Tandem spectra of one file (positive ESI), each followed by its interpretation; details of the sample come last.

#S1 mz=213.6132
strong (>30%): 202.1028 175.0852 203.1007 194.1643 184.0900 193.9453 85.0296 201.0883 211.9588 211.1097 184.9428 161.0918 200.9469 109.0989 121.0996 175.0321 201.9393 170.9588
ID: No formula scored well. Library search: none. RT 4.4 min.

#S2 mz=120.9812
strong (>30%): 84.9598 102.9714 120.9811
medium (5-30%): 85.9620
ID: Likely inorganic or metal-containing ion. This scan alone may not settle the call. (p = 0.77). RT 4.5 min.

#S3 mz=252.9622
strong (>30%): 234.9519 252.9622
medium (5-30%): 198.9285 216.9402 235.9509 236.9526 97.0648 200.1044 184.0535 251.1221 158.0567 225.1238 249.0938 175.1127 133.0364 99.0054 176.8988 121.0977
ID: Likely inorganic or metal-containing ion. (p = 0.80). RT 4.5 min.

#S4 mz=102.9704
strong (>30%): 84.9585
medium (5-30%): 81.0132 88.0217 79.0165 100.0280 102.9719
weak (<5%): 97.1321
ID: Likely inorganic or metal-containing ion. This scan alone may not settle the call. (p = 0.76). RT 4.5 min.

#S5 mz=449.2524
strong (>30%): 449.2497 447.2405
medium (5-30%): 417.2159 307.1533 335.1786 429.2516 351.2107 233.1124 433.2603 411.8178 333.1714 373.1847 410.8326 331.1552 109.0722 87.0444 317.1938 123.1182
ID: Small ions: 123.1182 C9H15+, 87.0444 C4H7O2+. No formula scored well. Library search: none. RT 4.6 min.

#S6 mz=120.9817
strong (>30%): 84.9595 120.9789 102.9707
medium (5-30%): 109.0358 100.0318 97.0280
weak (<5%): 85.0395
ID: Likely inorganic or metal-containing ion. This scan alone may not settle the call. (p = 0.75). RT 4.6 min.

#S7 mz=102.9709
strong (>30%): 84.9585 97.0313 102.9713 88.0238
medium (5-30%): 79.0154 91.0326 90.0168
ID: Likely inorganic or metal-containing ion. This scan alone may not settle the call. (p = 0.70). RT 4.8 min.

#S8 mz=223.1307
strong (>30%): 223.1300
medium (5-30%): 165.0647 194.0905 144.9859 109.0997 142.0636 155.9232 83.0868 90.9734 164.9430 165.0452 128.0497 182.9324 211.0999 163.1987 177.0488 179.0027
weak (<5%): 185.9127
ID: Small ions: 83.0868 C6H11+. No formula scored well. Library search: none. RT 4.9 min.

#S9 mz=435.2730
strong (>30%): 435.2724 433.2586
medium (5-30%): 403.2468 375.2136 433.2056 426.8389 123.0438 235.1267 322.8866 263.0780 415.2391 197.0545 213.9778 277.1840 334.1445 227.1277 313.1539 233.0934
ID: Tentative composition C23H40NaO6+. RT 4.9 min.

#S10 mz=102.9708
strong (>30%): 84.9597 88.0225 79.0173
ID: Likely inorganic or metal-containing ion. This scan alone may not settle the call. (p = 0.74). RT 4.9 min.

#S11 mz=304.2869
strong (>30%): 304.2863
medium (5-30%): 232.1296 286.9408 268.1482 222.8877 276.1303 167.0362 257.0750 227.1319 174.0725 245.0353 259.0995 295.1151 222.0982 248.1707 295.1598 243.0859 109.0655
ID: Tentative composition C17H38NO3+. This scan alone may not settle the call. RT 4.9 min.

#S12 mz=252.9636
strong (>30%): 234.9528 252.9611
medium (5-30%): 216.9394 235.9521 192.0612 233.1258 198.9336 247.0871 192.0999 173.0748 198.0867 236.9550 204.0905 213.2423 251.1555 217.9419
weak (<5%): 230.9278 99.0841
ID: Likely inorganic or metal-containing ion. This scan alone may not settle the call. (p = 0.77). RT 5.0 min.

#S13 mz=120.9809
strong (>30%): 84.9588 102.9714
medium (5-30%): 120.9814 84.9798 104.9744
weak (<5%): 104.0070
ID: Likely inorganic or metal-containing ion. This scan alone may not settle the call. (p = 0.72). RT 5.1 min.

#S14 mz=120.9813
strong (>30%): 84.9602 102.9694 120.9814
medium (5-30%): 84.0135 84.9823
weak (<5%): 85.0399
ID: Likely inorganic or metal-containing ion. This scan alone may not settle the call. (p = 0.73). RT 5.2 min.

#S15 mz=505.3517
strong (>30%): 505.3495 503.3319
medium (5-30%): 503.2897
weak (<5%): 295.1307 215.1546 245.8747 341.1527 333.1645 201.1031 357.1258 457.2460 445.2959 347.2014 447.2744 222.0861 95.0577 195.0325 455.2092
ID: No formula scored well. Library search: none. RT 5.3 min.

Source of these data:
Acquired on: maXis
This injection: run type: blank; method: C18 reverse phase, ESI positive, maXis
Data set: Shiseido skin samples
